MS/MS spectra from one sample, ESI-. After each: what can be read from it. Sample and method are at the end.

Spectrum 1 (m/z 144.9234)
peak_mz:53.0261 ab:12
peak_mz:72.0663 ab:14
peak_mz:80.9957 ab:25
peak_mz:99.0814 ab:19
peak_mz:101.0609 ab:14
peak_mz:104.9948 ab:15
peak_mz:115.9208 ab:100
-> Likely inorganic or metal-containing ion. This scan alone may not settle the call. The spectrum may be mixed. RT = 93 s Collision energy 57.

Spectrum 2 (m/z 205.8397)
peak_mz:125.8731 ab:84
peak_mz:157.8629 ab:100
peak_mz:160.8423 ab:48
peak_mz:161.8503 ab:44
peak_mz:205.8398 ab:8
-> Likely inorganic or metal-containing ion. RT = 93 s Collision energy 57.

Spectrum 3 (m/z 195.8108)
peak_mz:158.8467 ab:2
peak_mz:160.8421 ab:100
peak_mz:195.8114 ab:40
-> Likely inorganic or metal-containing ion. RT = 92 s Collision energy 57.

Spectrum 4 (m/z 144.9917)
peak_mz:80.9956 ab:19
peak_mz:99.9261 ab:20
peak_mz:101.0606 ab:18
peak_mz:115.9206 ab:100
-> Likely inorganic or metal-containing ion. The spectrum may be mixed. RT = 94 s Collision energy 57.

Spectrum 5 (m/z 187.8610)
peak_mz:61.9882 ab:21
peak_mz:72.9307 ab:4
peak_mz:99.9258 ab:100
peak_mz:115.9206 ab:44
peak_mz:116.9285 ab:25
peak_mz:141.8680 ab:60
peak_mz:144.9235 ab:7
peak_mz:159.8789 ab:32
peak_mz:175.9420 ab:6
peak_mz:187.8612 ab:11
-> Likely inorganic or metal-containing ion. The spectrum may be mixed. RT = 94 s Collision energy 57.

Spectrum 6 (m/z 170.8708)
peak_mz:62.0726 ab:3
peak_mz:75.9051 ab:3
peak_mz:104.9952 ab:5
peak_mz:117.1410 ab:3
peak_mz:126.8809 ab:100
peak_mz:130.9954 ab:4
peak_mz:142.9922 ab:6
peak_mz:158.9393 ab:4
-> Likely inorganic or metal-containing ion. RT = 93 s Collision energy 57.

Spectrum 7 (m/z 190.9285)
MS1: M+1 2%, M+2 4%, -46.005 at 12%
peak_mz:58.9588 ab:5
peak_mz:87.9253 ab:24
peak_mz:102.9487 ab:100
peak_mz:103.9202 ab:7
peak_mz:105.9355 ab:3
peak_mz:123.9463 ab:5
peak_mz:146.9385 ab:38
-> Likely inorganic or metal-containing ion. RT = 93 s Collision energy 57.

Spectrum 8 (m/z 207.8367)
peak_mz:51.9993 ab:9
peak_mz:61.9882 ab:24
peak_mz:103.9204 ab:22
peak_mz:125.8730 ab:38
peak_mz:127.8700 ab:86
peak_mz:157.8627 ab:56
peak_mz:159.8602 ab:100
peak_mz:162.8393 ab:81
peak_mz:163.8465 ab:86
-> Likely inorganic or metal-containing ion. RT = 93 s Collision energy 57.

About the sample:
Source: Homo sapiens; Rickettsia parkeri
Mass spectrometer: Thermo Q Exactive HF hybrid Orbitrap
Strain: A549
Material: A549 cells
Treatment: Rickettsia parkeri infection
Time: 4 days
Sample metadata: genotype: Rickettsia parkeri & human
Study: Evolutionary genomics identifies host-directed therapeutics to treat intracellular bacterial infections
